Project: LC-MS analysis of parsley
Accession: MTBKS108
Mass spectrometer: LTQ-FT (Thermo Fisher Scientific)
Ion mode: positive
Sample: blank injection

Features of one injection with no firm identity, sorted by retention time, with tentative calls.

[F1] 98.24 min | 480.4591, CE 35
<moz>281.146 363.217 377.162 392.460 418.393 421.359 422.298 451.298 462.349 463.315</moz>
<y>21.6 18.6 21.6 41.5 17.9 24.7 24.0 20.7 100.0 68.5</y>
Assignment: No annotation. The spectrum may be mixed.

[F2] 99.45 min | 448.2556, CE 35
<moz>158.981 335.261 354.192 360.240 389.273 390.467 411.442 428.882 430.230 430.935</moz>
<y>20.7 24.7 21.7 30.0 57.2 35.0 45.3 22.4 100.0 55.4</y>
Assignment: No confident match or formula. The spectrum may be mixed.

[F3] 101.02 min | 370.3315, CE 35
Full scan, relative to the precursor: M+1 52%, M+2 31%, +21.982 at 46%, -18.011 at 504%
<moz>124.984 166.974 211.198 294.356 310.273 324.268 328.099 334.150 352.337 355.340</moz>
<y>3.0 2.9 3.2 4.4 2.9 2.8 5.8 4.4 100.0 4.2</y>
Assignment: Best ion formula, uncertain: C22H44NO3+. Some main peaks are unassigned, so the spectrum may be mixed.

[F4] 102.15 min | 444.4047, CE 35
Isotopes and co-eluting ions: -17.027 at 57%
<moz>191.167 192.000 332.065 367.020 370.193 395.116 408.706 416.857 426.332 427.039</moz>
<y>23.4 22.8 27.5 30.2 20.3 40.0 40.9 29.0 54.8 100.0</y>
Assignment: Best ion formula, uncertain: C26H54NO4+. Some main peaks are unassigned, so the spectrum may be mixed.

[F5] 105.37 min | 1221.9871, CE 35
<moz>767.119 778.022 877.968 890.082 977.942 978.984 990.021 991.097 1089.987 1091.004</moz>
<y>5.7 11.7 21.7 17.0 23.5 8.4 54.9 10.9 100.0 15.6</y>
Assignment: A weak lead: PE 70:10, C75H130NO8P, [M+NH4]+.
Assigned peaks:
1091.004 C72H133NO3P+
990.021 C69H131NO+•
